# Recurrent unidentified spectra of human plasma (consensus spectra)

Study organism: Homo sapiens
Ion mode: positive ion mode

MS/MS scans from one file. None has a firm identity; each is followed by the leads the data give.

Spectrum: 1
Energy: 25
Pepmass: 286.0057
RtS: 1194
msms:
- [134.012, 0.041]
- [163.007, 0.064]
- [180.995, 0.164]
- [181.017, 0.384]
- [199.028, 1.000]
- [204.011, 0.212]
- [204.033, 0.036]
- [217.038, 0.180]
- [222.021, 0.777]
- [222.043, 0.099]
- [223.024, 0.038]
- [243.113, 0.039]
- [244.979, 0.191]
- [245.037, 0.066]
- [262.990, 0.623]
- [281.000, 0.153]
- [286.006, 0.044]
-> Likely metal adduct ion.

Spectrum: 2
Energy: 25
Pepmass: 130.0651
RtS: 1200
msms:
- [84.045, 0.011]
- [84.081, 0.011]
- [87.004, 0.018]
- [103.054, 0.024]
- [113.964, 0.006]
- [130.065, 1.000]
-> Mass differences fit HCN to 103.054. Ion formula probably C9H8N+.

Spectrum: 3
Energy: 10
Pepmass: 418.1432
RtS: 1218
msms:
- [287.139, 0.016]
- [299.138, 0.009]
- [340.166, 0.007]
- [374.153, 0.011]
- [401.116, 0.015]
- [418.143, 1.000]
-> Mass differences fit NH3 to 401.116, CO2 to 374.153. Ion formula probably C20H24N3O5S+.

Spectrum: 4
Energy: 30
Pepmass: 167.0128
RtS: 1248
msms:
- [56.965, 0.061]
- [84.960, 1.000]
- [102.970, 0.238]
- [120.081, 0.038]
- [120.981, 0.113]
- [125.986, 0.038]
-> Likely inorganic or metal-containing ion.

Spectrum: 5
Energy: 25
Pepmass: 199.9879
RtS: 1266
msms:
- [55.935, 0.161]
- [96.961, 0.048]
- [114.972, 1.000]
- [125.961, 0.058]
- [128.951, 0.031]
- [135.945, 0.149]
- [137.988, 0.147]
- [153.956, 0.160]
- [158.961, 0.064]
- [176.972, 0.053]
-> Likely inorganic or metal-containing ion.

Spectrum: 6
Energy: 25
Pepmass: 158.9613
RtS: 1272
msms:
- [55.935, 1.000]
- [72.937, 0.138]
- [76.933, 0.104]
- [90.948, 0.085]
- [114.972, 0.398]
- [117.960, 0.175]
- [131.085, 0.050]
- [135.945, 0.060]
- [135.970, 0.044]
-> Likely inorganic or metal-containing ion.

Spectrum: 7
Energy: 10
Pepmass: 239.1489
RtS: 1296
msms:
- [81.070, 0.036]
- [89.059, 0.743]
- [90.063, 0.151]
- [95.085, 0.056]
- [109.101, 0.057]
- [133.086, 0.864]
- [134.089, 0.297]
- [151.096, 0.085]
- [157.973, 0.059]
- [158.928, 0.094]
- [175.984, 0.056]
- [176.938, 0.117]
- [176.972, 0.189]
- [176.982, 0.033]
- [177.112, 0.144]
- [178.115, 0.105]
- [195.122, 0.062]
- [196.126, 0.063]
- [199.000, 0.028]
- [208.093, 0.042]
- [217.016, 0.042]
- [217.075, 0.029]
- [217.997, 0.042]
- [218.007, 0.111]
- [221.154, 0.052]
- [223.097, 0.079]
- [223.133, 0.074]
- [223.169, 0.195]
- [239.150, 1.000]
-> [M+H]+ of C10H22O6; probably pentaethylene glycol, OCCOCCOCCOCCOCCO or a near isomer.
Structure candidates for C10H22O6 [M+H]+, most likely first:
  pentaethylene glycol, OCCOCCOCCOCCOCCO: 43%
  not listed: 57%

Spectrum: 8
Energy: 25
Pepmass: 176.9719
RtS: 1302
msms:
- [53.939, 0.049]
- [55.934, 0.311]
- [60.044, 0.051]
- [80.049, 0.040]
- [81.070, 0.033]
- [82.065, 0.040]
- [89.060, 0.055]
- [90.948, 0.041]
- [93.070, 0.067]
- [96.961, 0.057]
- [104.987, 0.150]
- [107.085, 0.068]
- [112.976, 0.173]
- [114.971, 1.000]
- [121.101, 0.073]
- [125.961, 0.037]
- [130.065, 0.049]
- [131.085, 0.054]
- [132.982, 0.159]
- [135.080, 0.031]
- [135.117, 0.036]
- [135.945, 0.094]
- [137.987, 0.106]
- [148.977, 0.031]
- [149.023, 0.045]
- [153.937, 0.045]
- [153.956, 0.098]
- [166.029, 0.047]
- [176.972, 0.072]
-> Likely inorganic or metal-containing ion.

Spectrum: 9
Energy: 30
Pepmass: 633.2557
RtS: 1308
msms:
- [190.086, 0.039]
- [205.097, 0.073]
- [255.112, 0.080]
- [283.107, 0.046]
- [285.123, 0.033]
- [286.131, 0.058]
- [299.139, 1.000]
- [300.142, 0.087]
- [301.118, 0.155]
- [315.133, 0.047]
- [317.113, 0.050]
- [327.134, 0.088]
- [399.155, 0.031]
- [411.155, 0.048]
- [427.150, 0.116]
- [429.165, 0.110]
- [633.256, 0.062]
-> Ion formula probably C33H37N4O9+.

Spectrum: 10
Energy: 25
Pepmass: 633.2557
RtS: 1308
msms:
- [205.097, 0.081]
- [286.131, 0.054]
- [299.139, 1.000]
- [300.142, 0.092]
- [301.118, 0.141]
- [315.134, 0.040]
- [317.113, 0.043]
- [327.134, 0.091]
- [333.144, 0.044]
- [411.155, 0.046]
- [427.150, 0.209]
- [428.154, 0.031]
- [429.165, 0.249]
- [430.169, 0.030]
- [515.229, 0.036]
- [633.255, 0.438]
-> Ion formula probably C33H37N4O9+.

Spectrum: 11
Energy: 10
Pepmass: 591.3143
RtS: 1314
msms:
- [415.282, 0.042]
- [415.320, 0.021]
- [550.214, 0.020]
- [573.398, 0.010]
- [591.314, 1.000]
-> Mass differences fit C6H8O6 to 415.282. Ion formula probably C30H48NaO10+.
Structure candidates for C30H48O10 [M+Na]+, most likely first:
  deoxycholoyl-24-O-(beta-glucuronate), CC(CCC(=O)OC1OC(C(=O)O)C(O)C(O)C1O)C1CCC2C3CCC4CC(O)CCC4(C)C3CC(O)C12C: 5%
  deoxycholic acid 3-glucuronide, CC(CCC(=O)O)C1CCC2C3CCC4CC(OC5OC(C(=O)O)C(O)C(O)C5O)CCC4(C)C3CC(O)C12C: 5%
  not listed: 90%

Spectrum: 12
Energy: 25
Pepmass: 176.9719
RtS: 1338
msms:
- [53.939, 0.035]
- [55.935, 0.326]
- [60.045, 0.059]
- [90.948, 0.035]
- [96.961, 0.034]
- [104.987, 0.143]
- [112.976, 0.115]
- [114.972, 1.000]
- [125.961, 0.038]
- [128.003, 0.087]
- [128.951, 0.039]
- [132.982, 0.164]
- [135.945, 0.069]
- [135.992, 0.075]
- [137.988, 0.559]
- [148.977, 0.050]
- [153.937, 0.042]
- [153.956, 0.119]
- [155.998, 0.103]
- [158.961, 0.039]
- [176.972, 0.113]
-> Likely inorganic or metal-containing ion.

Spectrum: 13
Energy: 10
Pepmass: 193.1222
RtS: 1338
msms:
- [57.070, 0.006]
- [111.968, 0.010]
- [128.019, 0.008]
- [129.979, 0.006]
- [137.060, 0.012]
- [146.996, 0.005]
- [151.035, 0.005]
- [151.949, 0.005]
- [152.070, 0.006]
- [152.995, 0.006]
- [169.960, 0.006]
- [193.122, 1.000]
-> Mass differences fit C4H8 to 137.060. Ion formula probably C12H17O2+.

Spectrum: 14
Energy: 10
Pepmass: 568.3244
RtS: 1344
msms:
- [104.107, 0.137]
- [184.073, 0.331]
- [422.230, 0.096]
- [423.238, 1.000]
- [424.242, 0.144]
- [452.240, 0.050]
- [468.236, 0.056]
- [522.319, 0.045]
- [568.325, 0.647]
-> A weak lead: PC 18:1;O2, C26H50NO10P, [M+H]+.

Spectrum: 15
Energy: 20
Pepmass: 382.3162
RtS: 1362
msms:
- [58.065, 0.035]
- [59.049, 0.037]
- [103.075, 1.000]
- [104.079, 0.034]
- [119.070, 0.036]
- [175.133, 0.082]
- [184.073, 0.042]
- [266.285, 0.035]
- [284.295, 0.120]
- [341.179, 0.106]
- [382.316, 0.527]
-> Ion formula probably C19H44NO6+.
Structure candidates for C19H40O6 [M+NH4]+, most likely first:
  CCCCCCCCOCCOCCOCCOCCOCCOC: 40%
  not listed: 60%
